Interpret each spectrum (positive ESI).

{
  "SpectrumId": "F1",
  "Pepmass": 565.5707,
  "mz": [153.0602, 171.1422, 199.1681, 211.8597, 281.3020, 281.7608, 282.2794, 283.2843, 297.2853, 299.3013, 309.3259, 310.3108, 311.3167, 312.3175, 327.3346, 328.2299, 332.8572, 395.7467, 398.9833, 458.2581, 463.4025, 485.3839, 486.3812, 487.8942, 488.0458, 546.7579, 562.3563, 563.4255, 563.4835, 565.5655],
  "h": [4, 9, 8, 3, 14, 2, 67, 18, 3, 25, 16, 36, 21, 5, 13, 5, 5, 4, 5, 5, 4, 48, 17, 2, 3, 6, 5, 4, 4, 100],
  "annotation": ["", "", "C12H23O2+", "", "", "", "C18H36NO+", "", "", "", "C20H41N2+", "C20H40NO+", "", "", "C20H43N2O+", "", "", "", "", "", "", "", "", "", "", "", "", "", "", "C36H73N2O2+ (precursor)"]
}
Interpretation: [M+H]+ of C36H72N2O2; probably N-[2-(hexadecanoylamino)ethyl]octadecanamide, CCCCCCCCCCCCCCCCCC(=O)NCCNC(=O)CCCCCCCCCCCCCCC or a near isomer. Likely class: Fatty Acyls. A better scan would help confirm this. (p = 0.74). tR 8.6 min.
Candidates for C36H72N2O2 [M+H]+, with the chance of each: 0.74 N-[2-(hexadecanoylamino)ethyl]octadecanamide, CCCCCCCCCCCCCCCCCC(=O)NCCNC(=O)CCCCCCCCCCCCCCC; 0.26 none of these

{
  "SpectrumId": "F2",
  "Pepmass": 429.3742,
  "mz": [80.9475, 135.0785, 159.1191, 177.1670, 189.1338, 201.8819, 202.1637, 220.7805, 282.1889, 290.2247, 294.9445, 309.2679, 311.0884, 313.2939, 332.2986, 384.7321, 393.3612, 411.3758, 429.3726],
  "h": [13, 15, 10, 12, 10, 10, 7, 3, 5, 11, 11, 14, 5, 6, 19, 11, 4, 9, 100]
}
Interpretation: Best ion formula, uncertain: C29H49O2+. A better scan would help confirm this. tR 8.6 min.

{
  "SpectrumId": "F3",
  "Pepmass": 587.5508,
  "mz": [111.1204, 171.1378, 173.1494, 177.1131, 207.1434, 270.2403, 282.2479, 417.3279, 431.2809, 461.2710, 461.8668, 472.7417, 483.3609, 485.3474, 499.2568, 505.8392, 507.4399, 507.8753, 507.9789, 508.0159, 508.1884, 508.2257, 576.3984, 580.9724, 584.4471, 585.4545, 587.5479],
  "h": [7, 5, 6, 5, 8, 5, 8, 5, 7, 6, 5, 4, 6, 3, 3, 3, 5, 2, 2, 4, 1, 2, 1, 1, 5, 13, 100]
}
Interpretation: Best ion formula, uncertain: C36H72N2NaO2+. Another ion of the same compound would help confirm this. tR 8.6 min.

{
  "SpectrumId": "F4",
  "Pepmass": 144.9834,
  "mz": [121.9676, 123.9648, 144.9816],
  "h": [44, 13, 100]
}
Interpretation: Ion formula C5H2N2NaS+; adduct and structure open. A better scan would help confirm this. tR 8.4 min.

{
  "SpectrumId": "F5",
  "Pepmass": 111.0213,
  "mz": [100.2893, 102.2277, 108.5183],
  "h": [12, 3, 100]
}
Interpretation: Best ion formula, uncertain: C2H8O3P+. A better scan would help confirm this. tR 8.5 min.

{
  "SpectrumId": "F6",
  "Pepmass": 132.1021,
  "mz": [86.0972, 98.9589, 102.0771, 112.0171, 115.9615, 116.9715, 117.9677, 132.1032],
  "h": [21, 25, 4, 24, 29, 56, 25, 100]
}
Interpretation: C6H14NO2+; most likely C6H13NO2 as [M+H]+. No structure assigned. Some main peaks are unassigned, so the spectrum may be mixed. tR 8.4 min.

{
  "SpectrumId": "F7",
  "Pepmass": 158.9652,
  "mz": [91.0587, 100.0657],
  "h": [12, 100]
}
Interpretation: Probably not a sample metabolite as such: salt cluster ion, C2H2O4Na3+. A better scan would help confirm this. (p = 0.94). tR 8.6 min.

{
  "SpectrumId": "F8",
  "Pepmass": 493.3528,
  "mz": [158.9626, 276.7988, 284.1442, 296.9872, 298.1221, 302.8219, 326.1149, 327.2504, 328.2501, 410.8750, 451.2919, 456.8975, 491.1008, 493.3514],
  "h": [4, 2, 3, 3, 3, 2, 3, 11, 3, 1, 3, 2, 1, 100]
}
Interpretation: Best ion formula, uncertain: C27H50NaO6+. A better scan would help confirm this. tR 8.7 min.

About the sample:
Sample origin: Homo sapiens
Mass spectrometer: maXis
Study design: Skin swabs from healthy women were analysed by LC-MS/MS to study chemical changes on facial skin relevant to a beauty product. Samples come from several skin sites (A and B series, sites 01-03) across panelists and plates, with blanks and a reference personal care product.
Sample: material: facial skin swab; extract: ethanol-water 1:1; method: C18 reverse phase, ESI positive, maXis; clinical group: healthy
Title: Shiseido skin samples
Keywords: skin, beauty products
